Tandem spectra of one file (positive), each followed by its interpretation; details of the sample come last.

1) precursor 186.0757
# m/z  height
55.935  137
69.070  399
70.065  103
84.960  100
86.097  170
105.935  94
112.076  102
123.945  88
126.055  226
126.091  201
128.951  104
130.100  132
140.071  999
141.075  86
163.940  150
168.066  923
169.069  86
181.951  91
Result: Ion C8H12NO4+, likely [M+H]+ of C8H11NO4; structure open. Estimated probability 0.86. Eluted at 0.8 min.
Assigned peaks: m/z 69.070 C5H9+; m/z 70.065 C4H8N+; m/z 86.097 C5H12N+ (C3O4 lost); m/z 112.076 C6H10NO+ (C2H2O3 lost); m/z 126.055 C6H8NO2+ (C2H4O2 lost); m/z 140.071 C7H10NO2+ (CH2O2 lost); m/z 168.066 C8H10NO3+ (H2O lost)

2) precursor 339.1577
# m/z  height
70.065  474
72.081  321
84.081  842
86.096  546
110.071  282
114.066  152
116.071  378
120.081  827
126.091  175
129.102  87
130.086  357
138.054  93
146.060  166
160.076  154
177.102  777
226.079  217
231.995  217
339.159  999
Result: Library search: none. Tentative formulas, best first: C16H24ClN4O2+ 0.21. Fragments with one fitting formula: 129.102 C6H13N2O+, 126.091 C7H12NO+, 120.081 C8H10N+, 116.071 C5H10NO2+, 114.066 C4H8N3O+, 86.096 C5H12N+, 84.081 C5H10N+, 72.081 C4H10N+, 70.065 C4H8N+. Often a marker: 120.081 (phenylalanine immonium), 86.096 (leucine or isoleucine immonium), 84.081 (lysine or pipecolate immonium); isomers are possible. Eluted at 0.8 min.

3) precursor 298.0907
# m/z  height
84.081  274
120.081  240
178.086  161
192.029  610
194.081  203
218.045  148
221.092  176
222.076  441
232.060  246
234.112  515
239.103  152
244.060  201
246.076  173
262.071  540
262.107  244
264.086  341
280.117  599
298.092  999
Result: Ion C13H16NO7+, likely [M+H]+ of C13H15NO7; structure open. A better scan would help confirm this. Estimated probability 0.75. Eluted at 0.7 min.
Assigned peaks: m/z 84.081 C5H10N+; m/z 120.081 C8H10N+; m/z 178.086 C10H12NO2+; m/z 192.029 C9H6NO4+; m/z 194.081 C10H12NO3+; m/z 218.045 C11H8NO4+ (C2H8O3 lost); m/z 222.076 C11H12NO4+ (C2H4O3 lost); m/z 232.060 C12H10NO4+ (CH6O3 lost); m/z 244.060 C13H10NO4+ (3 H2O lost); m/z 262.071 C13H12NO5+ (2 H2O lost); m/z 298.092 C13H16NO7+ precursor

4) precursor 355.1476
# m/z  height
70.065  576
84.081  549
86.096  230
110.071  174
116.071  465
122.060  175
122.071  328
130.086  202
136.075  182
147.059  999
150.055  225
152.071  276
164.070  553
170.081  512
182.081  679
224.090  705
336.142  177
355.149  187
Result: Tentative composition C16H23N2O7+. A better scan would help confirm this. Estimated probability 0.66. Eluted at 0.7 min.
Assigned peaks: m/z 70.065 C4H8N+; m/z 84.081 C5H10N+; m/z 86.096 C5H12N+; m/z 116.071 C5H10NO2+; m/z 122.060 C7H8NO+; m/z 130.086 C6H12NO2+; m/z 136.075 C8H10NO+; m/z 150.055 C8H8NO2+; m/z 152.071 C8H10NO2+; m/z 164.070 C9H10NO2+; m/z 170.081 C8H12NO3+; m/z 182.081 C9H12NO3+; m/z 355.149 C16H23N2O7+ precursor

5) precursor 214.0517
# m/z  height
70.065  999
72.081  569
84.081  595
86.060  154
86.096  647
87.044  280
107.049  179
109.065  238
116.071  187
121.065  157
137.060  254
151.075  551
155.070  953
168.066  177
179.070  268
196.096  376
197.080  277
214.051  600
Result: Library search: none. No confident formula. Fragments with one fitting formula: 168.066 C8H10NO3+, 116.071 C5H10NO2+, 109.065 C7H9O+, 87.044 C4H7O2+, 86.060 C4H8NO+, 84.081 C5H10N+, 72.081 C4H10N+, 70.065 C4H8N+. Often a marker: 84.081 (lysine or pipecolate immonium), 70.065 (proline immonium); isomers are possible. Eluted at 0.8 min.

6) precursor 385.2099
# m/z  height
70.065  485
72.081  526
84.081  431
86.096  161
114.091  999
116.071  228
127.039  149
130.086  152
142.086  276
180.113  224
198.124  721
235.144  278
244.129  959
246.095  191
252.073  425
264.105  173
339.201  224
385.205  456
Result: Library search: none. No confident formula. Fragments with one fitting formula: 142.086 C7H12NO2+, 116.071 C5H10NO2+, 114.091 C6H12NO+, 86.096 C5H12N+, 84.081 C5H10N+, 72.081 C4H10N+, 70.065 C4H8N+. Often a marker: 86.096 (leucine or isoleucine immonium), 84.081 (lysine or pipecolate immonium), 70.065 (proline immonium); isomers are possible. Eluted at 0.8 min.

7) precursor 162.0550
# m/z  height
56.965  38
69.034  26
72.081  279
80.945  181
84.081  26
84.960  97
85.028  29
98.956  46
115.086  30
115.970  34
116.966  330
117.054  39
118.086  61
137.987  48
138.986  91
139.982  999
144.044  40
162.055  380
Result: Ion formula C9H8NO2+; adduct and structure open. A better scan would help confirm this. Some main peaks are unassigned, so the spectrum may be mixed. Eluted at 0.7 min.

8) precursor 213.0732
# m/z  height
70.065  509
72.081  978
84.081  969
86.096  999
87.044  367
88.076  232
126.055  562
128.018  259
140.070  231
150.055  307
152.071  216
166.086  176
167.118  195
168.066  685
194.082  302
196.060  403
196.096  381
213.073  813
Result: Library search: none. Tentative formulas, best first: C6H17N2O2S2+ 0.12. Fragments with one fitting formula: 168.066 C8H10NO3+, 87.044 C4H7O2+, 70.065 C4H8N+. Often a marker: 70.065 (proline immonium); isomers are possible. Eluted at 0.8 min.

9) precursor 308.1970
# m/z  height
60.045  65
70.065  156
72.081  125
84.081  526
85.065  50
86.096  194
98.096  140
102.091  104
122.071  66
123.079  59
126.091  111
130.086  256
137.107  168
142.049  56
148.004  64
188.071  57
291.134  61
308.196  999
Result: Tentative composition C16H26N3O3+. A better scan would help confirm this. Estimated probability 0.76. Eluted at 0.8 min.
Assigned peaks: m/z 60.045 C2H6NO+; m/z 70.065 C4H8N+; m/z 72.081 C4H10N+; m/z 84.081 C5H10N+; m/z 85.065 C5H9O+; m/z 86.096 C5H12N+; m/z 98.096 C6H12N+; m/z 102.091 C5H12NO+; m/z 122.071 C6H8N3+; m/z 123.079 C6H9N3+•; m/z 126.091 C7H12NO+; m/z 130.086 C6H12NO2+; m/z 137.107 C8H13N2+; m/z 142.049 C6H8NO3+; m/z 308.196 C16H26N3O3+ precursor

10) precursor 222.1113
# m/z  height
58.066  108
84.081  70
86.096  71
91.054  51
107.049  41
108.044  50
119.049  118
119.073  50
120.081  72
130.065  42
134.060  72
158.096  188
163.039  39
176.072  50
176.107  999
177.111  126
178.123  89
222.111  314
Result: Ion C12H16NO3+, likely [M+H]+ of C12H15NO3; structure open. Estimated probability 0.89. Eluted at 0.7 min.
Assigned peaks: m/z 58.066 C3H8N+; m/z 84.081 C5H10N+; m/z 86.096 C5H12N+; m/z 91.054 C7H7+; m/z 107.049 C7H7O+; m/z 108.044 C6H6NO+; m/z 119.049 C8H7O+; m/z 120.081 C8H10N+; m/z 130.065 C9H8N+ (C3H8O3 lost); m/z 134.060 C8H8NO+ (C4H8O2 lost); m/z 158.096 C11H12N+ (CH2O2 + H2O lost); m/z 176.107 C11H14NO+ (CH2O2 lost); m/z 178.123 C11H16NO+ (CO2 lost); m/z 222.111 C12H16NO3+ precursor

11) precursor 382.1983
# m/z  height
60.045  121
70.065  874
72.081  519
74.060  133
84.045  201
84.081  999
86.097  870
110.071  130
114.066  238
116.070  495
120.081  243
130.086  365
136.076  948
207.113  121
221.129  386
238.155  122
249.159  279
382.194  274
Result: Tentative composition C18H28N3O6+. Estimated probability 0.74. Eluted at 0.8 min.
Assigned peaks: m/z 60.045 C2H6NO+; m/z 70.065 C4H8N+; m/z 72.081 C4H10N+; m/z 74.060 C3H8NO+; m/z 84.045 C4H6NO+; m/z 84.081 C5H10N+; m/z 86.097 C5H12N+; m/z 110.071 C5H8N3+; m/z 114.066 C4H8N3O+; m/z 116.070 C5H10NO2+; m/z 120.081 C8H10N+; m/z 130.086 C6H12NO2+; m/z 136.076 C8H10NO+; m/z 207.113 C11H15N2O2+; m/z 221.129 C12H17N2O2+; m/z 238.155 C12H20N3O2+; m/z 249.159 C14H21N2O2+; m/z 382.194 C18H28N3O6+ precursor

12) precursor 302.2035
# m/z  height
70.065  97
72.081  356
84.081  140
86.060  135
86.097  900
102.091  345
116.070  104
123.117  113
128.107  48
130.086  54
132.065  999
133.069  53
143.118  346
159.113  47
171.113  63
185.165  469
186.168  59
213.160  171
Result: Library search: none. No confident formula. Fragments with one fitting formula: 102.091 C5H12NO+, 86.097 C5H12N+, 86.060 C4H8NO+, 84.081 C5H10N+, 72.081 C4H10N+, 70.065 C4H8N+. Often a marker: 86.097 (leucine or isoleucine immonium); isomers are possible. Eluted at 0.8 min.

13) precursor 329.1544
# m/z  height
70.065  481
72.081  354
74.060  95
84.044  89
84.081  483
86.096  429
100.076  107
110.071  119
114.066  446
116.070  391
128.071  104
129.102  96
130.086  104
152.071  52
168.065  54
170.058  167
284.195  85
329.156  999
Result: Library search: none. No confident formula. Fragments with one fitting formula: 152.071 C8H10NO2+, 130.086 C6H12NO2+, 129.102 C6H13N2O+, 128.071 C6H10NO2+, 116.070 C5H10NO2+, 110.071 C5H8N3+, 100.076 C5H10NO+, 86.096 C5H12N+, 84.081 C5H10N+, 84.044 C4H6NO+, 74.060 C3H8NO+, 72.081 C4H10N+, 70.065 C4H8N+. Often a marker: 110.071 (histidine immonium), 86.096 (leucine or isoleucine immonium), 84.081 (lysine or pipecolate immonium); isomers are possible. Eluted at 0.8 min.

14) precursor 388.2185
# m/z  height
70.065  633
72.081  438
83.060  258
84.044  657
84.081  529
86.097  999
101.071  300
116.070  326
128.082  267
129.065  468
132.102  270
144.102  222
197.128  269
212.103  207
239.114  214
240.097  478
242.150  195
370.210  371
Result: Tentative composition C16H30N5O6+. Estimated probability 0.56. Eluted at 0.8 min.
Assigned peaks: m/z 70.065 C4H8N+; m/z 72.081 C4H10N+; m/z 83.060 C4H7N2+; m/z 84.044 C4H6NO+; m/z 84.081 C5H10N+; m/z 86.097 C5H12N+; m/z 101.071 C4H9N2O+; m/z 116.070 C5H10NO2+; m/z 128.082 C5H10N3O+; m/z 129.065 C5H9N2O2+; m/z 132.102 C6H14NO2+; m/z 144.102 C7H14NO2+; m/z 197.128 C10H17N2O2+; m/z 212.103 C9H14N3O3+; m/z 239.114 C10H15N4O3+; m/z 240.097 C10H14N3O4+; m/z 242.150 C11H20N3O3+; m/z 370.210 C16H28N5O5+ (H2O lost)

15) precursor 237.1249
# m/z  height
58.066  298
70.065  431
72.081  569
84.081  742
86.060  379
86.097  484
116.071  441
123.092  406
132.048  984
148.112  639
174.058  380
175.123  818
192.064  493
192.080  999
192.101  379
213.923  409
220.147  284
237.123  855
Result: Tentative composition C12H17N2O3+. Estimated probability 0.83. Eluted at 0.8 min.
Assigned peaks: m/z 58.066 C3H8N+; m/z 70.065 C4H8N+; m/z 72.081 C4H10N+; m/z 84.081 C5H10N+; m/z 86.060 C4H8NO+; m/z 86.097 C5H12N+; m/z 116.071 C5H10NO2+; m/z 123.092 C7H11N2+; m/z 148.112 C10H14N+ (C2H3NO3 lost); m/z 175.123 C11H15N2+ (CH2O3 lost); m/z 237.123 C12H17N2O3+ precursor

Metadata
Organism: Mus musculus
Instrument: Q Exactive
Study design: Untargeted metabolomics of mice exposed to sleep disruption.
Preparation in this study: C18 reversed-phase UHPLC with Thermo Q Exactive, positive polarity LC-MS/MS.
Treatment: sleep disruption (group not specified)
Strain: C57BL/6N
Method: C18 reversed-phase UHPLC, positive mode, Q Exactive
Study: ONR MouseStudy
Repository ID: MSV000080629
